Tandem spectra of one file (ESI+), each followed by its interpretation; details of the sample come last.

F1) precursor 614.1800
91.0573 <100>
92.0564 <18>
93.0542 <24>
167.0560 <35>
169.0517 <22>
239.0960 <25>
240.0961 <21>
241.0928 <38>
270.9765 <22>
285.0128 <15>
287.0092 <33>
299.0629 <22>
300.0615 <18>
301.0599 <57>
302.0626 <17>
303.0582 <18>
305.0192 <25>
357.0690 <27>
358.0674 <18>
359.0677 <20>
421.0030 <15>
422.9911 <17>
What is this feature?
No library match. Formula: undetermined. Low-mass fragments fit 167.0560 C6H7N4O2+. tR 1357 s.

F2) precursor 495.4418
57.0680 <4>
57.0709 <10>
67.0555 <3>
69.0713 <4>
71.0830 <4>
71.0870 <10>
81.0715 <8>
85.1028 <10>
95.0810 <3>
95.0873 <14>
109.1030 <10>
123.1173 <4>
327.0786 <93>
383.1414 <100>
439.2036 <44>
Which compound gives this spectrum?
Tentative composition C31H59O4+. This scan alone may not settle the call. Much of the strong signal is not assigned to this ion. tR 1382 s.

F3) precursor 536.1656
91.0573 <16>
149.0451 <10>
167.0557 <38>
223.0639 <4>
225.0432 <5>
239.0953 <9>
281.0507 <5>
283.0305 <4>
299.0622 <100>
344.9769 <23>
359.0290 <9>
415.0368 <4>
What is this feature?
Likely siloxane background ion. tR 1446 s.

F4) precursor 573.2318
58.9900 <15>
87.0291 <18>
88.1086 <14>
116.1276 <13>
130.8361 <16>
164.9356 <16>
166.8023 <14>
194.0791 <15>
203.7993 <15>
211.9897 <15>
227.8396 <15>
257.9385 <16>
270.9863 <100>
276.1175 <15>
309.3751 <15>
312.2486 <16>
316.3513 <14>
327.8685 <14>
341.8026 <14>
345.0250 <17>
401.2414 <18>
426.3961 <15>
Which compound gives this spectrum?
Tentative composition C28H38NaO11+. This scan alone may not settle the call. tR 1400 s.

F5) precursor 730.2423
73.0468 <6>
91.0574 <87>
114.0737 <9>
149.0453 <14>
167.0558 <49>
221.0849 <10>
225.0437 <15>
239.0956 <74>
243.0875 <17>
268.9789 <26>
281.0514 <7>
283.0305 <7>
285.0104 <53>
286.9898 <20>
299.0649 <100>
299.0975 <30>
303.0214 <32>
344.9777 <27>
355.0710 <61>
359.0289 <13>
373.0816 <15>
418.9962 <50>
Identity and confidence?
Likely siloxane background ion. tR 1419 s.

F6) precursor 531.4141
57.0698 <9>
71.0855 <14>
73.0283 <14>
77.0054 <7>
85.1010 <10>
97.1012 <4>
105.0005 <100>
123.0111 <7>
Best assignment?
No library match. Formula: undetermined. Low-mass fragments fit 85.1010 C6H13+, 73.0283 C3H5O2+, 71.0855 C5H11+, 57.0698 C4H9+. tR 1392 s.

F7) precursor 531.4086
57.0697 <9> <C4H9+>
71.0854 <14> <C5H11+>
73.0282 <15> <C3H5O2+>
77.0053 <6> <C2H5OS+>
85.1010 <12> <C6H13+>
97.1010 <4>
105.0004 <100> <C3H5O2S+>
123.0111 <7> <C3H7O3S+>
503.2434 <4>
Which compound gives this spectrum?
Likely CCCCCCCCCCCCOC(=O)CCSCCC(=O)OCCCCCCC(O)CCCCC or a close isomer (C30H58O5S, [M+H]+). Class: Carboxylic acids and derivatives. tR 1393 s.
Structure candidates for C30H58O5S [M+H]+, most likely first: Didodecyl 3,3'-sulphinylbispropionate, CCCCCCCCCCCCOC(=O)CC[S+]([O-])CCC(=O)OCCCCCCCCCCCC 30% | CCCCCCCCCCCCOC(=O)CCSCCC(=O)OCCCCCCC(O)CCCCC 5% | CCCCCCCCCCCCOC(=O)CCSCC(O)C(=O)OCCCCCCCCCCCC 4% | CC(C)CCCCCCCCCOC(=O)CC[S+]([O-])CCC(=O)OCCCCCCCCCC(C)C (in silico) 3% | CCCCCCCCCCCCOC(=O)CCSCCC(=O)OCCCCCCCCCCCCO (in silico) 3% | something else 55%

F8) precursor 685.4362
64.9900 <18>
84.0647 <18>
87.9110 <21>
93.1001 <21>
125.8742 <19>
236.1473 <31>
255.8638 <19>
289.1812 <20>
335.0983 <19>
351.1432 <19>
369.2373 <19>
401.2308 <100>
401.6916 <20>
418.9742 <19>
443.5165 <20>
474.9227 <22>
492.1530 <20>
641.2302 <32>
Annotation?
Composition C42H63NaO4P+; not identified further. Another ion of the same compound would help confirm this. tR 1377 s.

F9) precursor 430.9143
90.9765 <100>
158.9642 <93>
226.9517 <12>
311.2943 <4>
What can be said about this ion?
Likely salt cluster ion: C6H6O12Na7+. tR 1487 s.

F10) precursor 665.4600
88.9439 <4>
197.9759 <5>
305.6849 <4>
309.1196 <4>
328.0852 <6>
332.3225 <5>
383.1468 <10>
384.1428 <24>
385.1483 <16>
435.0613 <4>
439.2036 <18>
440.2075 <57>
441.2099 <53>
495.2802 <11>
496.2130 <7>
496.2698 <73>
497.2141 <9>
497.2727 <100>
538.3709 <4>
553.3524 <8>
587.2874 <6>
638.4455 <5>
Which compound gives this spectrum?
Composition C42H64O4P+; not identified further. The selected precursor is its M+2 isotope peak. tR 1379 s.

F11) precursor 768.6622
69.0697 <6> <C5H9+>
83.0853 <6> <C6H11+>
97.1009 <8> <C7H13+>
111.1166 <3>
124.0395 <4> <C6H6NO2+>
126.0549 <35> <C6H8NO2+>
348.3256 <10> <C23H42NO+>
358.3103 <7> <C24H40NO+>
376.3214 <100> <C24H42NO2+>
377.3245 <9>
Which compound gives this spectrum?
Tentative composition C48H86N3O4+. tR 1384 s.

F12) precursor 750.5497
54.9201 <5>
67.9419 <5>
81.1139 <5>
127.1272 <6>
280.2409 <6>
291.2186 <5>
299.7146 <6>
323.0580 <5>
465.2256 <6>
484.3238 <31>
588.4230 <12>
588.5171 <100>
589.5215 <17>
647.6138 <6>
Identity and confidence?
Tentative composition C41H77NNaO9+. This scan alone may not settle the call. tR 1365 s.

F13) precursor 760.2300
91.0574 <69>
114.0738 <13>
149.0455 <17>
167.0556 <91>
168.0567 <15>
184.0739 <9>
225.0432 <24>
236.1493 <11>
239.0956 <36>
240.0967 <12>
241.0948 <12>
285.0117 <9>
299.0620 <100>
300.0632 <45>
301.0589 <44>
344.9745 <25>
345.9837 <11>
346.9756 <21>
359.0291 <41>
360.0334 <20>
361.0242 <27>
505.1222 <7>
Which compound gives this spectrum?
Likely siloxane background ion. tR 1439 s.

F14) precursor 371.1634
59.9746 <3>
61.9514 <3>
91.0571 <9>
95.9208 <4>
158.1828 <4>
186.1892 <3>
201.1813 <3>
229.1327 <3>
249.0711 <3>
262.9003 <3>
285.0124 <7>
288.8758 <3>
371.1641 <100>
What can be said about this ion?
Likely siloxane background ion. This scan alone may not settle the call. tR 1369 s.

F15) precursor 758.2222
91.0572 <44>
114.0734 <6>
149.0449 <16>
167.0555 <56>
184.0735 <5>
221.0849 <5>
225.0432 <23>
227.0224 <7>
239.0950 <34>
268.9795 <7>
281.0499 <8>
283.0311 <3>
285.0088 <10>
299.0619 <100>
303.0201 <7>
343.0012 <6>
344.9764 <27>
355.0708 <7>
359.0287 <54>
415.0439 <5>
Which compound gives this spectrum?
Likely siloxane background ion. tR 1445 s.

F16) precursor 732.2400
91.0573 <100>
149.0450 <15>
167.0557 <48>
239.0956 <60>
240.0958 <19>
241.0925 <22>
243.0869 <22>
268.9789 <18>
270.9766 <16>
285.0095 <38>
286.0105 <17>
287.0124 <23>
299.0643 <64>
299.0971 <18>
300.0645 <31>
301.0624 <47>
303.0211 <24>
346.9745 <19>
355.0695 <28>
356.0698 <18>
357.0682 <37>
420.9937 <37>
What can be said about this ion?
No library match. Formula: undetermined. Low-mass fragments fit 149.0450 C5H9O5+. tR 1421 s.

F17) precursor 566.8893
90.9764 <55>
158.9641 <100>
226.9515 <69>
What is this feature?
Likely inorganic or metal-containing ion. tR 1487 s.

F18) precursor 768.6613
62.8932 <4>
69.0695 <4>
83.0854 <6> <C6H11+>
97.1012 <8> <C7H13+>
111.1167 <6> <C8H15+>
124.0387 <3>
126.0549 <35> <C6H8NO2+>
293.0591 <3>
348.3257 <11> <C23H42NO+>
358.3128 <5>
376.3214 <100> <C24H42NO2+>
What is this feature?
Tentative composition C48H86N3O4+. tR 1442 s.

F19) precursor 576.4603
334.2354 <100> <C18H33NNaO3+>
348.2517 <8> <C19H35NNaO3+>
What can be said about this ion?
Ion C33H63NNaO5+, likely [M+Na]+ of C33H63NO5; structure open. Class: Carboxylic acids and derivatives. This scan alone may not settle the call. tR 1452 s.
Structure candidates for C33H63NO5 [M+Na]+, most likely first: CC(C)CCCCCCCCCCCC(CC(=O)NCC(=O)O)OC(=O)CCCCCCCCCCC(C)C 17% | 2-(9-tetradecanoyloxyheptadecanoylamino)acetic acid, CCCCCCCCCCCCCC(=O)OC(CCCCCCCC)CCCCCCCC(=O)NCC(=O)O 8% | CCCCCCCCCCCCCC(=O)OC(CCCCCCCCCCCC(C)C)CC(=O)NCC(=O)O 3% | something else 72%

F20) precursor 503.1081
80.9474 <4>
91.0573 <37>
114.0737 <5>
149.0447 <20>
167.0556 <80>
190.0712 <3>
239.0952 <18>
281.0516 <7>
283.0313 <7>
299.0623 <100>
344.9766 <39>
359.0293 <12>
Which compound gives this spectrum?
Likely siloxane background ion. tR 1448 s.

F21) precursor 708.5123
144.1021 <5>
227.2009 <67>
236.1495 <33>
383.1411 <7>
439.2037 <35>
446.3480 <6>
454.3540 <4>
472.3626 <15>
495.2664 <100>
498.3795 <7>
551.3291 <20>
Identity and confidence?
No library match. Formula: undetermined. Low-mass fragments fit 144.1021 C7H14NO2+. tR 1377 s.

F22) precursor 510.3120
132.0809 <59> <C9H10N+>
136.0394 <31> <C7H6NO2+>
248.1650 <100> <C15H22NO2+>
398.1863 <13> <C25H24N3O2+>
510.3123 <73> <C33H40N3O2+ precursor>
Annotation?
Likely Cyasorb, CCCCCCCCOc1ccc(-c2nc(-c3ccc(C)cc3C)nc(-c3ccc(C)cc3C)n2)c(O)c1 (C33H39N3O2, [M+H]+). Class: Phenol ethers. tR 1477 s.
Structure candidates for C33H39N3O2 [M+H]+, most likely first: Cyasorb, CCCCCCCCOc1ccc(-c2nc(-c3ccc(C)cc3C)nc(-c3ccc(C)cc3C)n2)c(O)c1 82% | CCCCC(CC)COc1ccc(-c2nc(-c3ccc(C)cc3C)nc(-c3ccc(C)cc3C)n2)c(O)c1 3% | something else 15%

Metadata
Source given for the study: environmental samples
Acquired on: Q Exactive
Preparation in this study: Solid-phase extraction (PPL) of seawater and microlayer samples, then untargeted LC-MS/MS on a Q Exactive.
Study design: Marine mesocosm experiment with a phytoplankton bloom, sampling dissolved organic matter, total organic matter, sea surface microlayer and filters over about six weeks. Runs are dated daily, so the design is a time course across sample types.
Setting: seaspray mesocosm
Material: total organic matter
Extract: solid-phase extraction (PPL)
Dataset: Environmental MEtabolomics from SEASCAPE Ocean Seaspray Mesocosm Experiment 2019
